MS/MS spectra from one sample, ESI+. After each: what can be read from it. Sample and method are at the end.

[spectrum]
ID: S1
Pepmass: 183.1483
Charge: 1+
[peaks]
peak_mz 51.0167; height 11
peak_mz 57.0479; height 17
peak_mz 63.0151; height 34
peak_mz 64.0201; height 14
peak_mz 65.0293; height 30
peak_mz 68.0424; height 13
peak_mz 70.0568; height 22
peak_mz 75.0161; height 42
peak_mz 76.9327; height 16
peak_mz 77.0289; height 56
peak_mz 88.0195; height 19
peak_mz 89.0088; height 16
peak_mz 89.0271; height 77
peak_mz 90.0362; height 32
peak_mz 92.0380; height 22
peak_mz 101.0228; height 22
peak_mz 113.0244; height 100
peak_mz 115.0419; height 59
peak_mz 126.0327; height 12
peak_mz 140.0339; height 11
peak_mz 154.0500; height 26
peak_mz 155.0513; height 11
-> Best ion formula, uncertain: C10H19N2O+. A better scan would help confirm this. Some main peaks are unassigned, so the spectrum may be mixed. Observed at 1.1 min.

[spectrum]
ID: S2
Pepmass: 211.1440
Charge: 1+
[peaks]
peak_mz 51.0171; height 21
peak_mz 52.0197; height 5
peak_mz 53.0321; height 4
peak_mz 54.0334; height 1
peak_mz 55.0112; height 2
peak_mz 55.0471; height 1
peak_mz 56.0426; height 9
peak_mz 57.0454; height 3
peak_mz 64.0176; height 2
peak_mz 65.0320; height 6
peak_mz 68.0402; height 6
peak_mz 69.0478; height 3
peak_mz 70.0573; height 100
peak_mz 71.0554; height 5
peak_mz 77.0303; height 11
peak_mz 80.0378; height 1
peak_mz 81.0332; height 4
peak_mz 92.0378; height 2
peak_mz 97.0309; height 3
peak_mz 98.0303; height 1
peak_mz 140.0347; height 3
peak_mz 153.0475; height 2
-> Best ion formula, uncertain: C11H19N2O2+. A better scan would help confirm this. Some main peaks are unassigned, so the spectrum may be mixed. Observed at 1.2 min.

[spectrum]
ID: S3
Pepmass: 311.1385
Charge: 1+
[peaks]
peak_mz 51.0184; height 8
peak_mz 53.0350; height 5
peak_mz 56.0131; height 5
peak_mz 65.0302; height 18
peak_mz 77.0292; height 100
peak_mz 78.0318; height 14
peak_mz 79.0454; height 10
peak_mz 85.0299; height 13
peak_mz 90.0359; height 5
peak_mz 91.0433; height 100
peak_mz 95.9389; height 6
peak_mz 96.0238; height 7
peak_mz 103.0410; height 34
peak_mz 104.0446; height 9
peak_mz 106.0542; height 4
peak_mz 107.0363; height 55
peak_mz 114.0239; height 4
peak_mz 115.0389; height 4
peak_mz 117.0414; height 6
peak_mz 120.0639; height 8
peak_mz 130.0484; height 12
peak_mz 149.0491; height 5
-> The ion is C18H19N2O3+. A better scan would help confirm this. Some main peaks are unassigned, so the spectrum may be mixed. Observed at 1.2 min.

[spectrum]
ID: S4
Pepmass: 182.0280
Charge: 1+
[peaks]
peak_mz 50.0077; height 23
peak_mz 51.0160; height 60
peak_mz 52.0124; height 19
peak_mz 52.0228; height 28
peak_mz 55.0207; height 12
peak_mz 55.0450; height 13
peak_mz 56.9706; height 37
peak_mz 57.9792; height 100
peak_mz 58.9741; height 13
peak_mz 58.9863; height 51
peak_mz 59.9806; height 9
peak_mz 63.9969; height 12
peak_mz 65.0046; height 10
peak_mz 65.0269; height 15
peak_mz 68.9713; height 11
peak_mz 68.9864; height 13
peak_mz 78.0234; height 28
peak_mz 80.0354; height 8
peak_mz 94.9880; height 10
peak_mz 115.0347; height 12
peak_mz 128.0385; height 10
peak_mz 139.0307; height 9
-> Best ion formula, uncertain: C8H8NO2S+. A better scan would help confirm this. Some main peaks are unassigned, so the spectrum may be mixed. Observed at 1.2 min.

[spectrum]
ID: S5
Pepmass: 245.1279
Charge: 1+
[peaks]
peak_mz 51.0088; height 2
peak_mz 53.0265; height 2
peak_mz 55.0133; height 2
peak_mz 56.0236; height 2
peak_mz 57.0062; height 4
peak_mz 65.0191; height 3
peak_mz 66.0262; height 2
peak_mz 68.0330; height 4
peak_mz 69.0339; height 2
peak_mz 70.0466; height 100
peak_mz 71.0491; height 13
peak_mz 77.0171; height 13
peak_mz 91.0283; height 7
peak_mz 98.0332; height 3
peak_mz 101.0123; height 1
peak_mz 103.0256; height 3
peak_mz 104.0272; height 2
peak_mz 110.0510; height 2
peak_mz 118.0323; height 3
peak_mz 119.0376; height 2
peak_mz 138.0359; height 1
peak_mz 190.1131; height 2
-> Best ion formula, uncertain: C14H17N2O2+. A better scan would help confirm this. Some main peaks are unassigned, so the spectrum may be mixed. Observed at 1.2 min.

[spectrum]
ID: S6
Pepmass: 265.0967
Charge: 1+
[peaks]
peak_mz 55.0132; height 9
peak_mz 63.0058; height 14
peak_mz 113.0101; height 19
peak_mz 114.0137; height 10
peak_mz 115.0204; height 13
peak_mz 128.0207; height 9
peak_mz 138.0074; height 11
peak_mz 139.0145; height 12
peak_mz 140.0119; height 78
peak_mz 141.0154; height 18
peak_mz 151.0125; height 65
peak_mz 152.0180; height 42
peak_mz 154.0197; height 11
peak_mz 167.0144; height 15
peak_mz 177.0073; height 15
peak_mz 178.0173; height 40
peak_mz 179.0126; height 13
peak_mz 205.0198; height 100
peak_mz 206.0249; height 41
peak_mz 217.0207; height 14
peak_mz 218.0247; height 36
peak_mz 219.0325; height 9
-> The ion is C16H13N2O2+. A better scan would help confirm this. Some main peaks are unassigned, so the spectrum may be mixed. Observed at 1.2 min.

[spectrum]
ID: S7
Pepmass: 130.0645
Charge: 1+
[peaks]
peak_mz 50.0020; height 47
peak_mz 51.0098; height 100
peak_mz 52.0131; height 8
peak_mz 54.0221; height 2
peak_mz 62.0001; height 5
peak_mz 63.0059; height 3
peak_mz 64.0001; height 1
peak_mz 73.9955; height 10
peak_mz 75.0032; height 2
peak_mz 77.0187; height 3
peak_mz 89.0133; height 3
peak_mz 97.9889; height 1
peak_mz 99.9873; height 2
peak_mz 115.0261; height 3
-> Likely Quinoline, c1ccc2ncccc2c1 (C9H7N, [M+H]+). Estimated probability 0.74. Observed at 1.3 min.
Annotated peaks: 50.0020: C3N+
Structure candidates for C9H7N [M+H]+, most likely first: Quinoline, c1ccc2ncccc2c1 0.74 | Isoquinoline, c1ccc2cnccc2c1 0.06 | not listed 0.20

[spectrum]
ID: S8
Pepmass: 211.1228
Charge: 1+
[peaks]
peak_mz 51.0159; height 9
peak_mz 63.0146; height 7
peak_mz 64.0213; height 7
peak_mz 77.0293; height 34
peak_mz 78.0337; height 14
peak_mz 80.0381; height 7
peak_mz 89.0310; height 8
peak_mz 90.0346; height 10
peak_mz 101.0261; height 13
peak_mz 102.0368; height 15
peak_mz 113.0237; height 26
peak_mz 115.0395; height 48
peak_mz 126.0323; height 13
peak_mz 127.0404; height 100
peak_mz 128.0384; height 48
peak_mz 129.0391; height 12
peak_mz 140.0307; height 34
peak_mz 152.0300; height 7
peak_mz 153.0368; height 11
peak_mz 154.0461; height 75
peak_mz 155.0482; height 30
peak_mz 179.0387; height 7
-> Best ion formula, uncertain: C14H15N2+. A better scan would help confirm this. Some main peaks are unassigned, so the spectrum may be mixed. Observed at 1.3 min.

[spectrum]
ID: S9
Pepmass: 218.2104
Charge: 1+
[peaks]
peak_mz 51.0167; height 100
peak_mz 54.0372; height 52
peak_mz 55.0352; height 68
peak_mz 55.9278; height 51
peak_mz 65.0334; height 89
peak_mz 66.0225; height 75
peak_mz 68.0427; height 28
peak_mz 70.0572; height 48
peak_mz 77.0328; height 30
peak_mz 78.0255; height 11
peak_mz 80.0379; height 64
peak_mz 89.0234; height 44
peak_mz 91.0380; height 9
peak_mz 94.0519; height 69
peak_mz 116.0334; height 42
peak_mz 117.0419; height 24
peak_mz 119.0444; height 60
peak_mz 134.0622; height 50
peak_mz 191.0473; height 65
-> Best ion formula, uncertain: C12H28NO2+. A better scan would help confirm this. Some main peaks are unassigned, so the spectrum may be mixed. Observed at 1.4 min.

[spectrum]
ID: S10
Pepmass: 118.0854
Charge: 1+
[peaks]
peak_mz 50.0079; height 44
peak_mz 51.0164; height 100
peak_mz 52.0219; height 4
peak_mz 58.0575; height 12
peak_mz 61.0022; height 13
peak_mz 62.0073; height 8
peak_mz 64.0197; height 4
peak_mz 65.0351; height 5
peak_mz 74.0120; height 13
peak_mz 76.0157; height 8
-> The ion is C5H12NO2+. A better scan would help confirm this. Some main peaks are unassigned, so the spectrum may be mixed. Observed at 1.4 min.

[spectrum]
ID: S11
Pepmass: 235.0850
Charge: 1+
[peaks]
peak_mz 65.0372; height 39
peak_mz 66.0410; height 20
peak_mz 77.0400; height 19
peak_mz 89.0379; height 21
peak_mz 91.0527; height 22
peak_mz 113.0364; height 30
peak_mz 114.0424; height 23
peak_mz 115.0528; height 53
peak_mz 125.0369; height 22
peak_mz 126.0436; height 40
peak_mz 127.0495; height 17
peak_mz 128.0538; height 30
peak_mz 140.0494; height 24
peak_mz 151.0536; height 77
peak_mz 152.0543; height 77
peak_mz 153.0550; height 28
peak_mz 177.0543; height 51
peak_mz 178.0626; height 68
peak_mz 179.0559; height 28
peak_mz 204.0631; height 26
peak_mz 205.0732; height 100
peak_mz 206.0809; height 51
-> [M+Na]+ of C13H12N2O; a weak lead is 1,3-Diphenylurea, O=C(Nc1ccccc1)Nc1ccccc1 or something close to it. A better scan would help confirm this. Estimated probability 0.65. Observed at 1.4 min.
Annotated peaks: 205.0732: C12H10N2Na+ | 179.0559: C10H8N2Na+ | 178.0626: C11H9NNa+ | 151.0536: C12H7+ | 140.0494: C10H6N+ | 89.0379: C7H5+
Structure candidates for C13H12N2O [M+Na]+, most likely first: 1,3-Diphenylurea, O=C(Nc1ccccc1)Nc1ccccc1 0.36 | 2-[(E)-(phenylhydrazinylidene)methyl]phenol, Oc1ccccc1C=NNc1ccccc1 0.10 | not listed 0.54

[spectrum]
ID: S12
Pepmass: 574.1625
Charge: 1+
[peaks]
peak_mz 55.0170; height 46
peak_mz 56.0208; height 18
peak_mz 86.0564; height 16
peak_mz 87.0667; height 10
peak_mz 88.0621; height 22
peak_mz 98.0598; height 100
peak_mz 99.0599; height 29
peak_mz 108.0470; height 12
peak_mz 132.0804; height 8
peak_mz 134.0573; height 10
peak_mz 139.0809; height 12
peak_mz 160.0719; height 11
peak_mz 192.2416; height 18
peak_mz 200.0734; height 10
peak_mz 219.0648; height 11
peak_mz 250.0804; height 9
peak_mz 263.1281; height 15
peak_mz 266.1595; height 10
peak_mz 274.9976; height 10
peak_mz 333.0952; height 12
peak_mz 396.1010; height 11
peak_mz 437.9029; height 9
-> By mass alone: 132.0804 C9H10N+, 55.0170 C3H3O+. Observed at 1.4 min.

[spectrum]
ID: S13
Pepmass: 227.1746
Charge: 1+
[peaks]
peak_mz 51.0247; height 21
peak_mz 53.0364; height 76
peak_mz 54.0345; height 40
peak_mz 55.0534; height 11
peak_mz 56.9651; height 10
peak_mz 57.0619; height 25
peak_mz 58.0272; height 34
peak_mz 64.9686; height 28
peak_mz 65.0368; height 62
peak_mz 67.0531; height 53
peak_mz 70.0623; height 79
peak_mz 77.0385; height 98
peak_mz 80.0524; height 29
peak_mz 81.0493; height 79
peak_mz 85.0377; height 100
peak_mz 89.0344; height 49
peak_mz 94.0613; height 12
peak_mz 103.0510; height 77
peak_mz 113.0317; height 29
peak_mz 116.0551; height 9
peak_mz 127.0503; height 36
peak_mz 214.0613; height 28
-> Best ion formula, uncertain: C12H23N2O2+. A better scan would help confirm this. Estimated probability 0.71. Observed at 1.4 min.
Annotated peaks: 127.0503: C5H7N2O2+ | 103.0510: C3H7N2O2+ | 89.0344: C2H5N2O2+ | 85.0377: C3H5N2O+ | 77.0385: C6H5+ | 67.0531: C5H7+ | 65.0368: C5H5+ | 58.0272: C2H4NO+ | 55.0534: C4H7+ | 54.0345: C3H4N+
Structure candidates for C12H22N2O2 [M+H]+, most likely first: 1-N,2-N-bis(prop-2-enoxy)cyclohexane-1,2-diamine, C=CCONC1CCCCC1NOCC=C 0.10 | CC(=NOCC(O)CNC(C)(C)C)C1C=C1 (in silico) 0.08 | not listed 0.82

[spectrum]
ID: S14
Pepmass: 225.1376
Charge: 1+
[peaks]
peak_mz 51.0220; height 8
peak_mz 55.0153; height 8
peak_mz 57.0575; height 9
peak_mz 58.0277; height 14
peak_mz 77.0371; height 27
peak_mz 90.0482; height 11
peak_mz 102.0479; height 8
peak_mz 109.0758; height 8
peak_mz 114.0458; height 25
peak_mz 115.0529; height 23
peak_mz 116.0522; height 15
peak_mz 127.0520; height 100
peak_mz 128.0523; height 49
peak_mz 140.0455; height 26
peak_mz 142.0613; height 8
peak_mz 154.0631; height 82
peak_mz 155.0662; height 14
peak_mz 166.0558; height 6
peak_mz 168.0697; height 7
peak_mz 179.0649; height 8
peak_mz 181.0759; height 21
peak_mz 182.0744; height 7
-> The ion is C15H17N2+. A better scan would help confirm this. Some main peaks are unassigned, so the spectrum may be mixed. Observed at 1.4 min.

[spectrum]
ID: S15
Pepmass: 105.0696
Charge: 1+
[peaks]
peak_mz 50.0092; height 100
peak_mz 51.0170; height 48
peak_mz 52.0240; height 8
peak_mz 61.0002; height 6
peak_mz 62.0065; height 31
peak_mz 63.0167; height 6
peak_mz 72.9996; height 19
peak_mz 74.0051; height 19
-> The ion is C8H9+. Some main peaks are unassigned, so the spectrum may be mixed. Observed at 1.4 min.

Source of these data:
Sample origin: Antarctic bacteria
Instrument: Agilent QTOF
This injection: medium: IMA
Project: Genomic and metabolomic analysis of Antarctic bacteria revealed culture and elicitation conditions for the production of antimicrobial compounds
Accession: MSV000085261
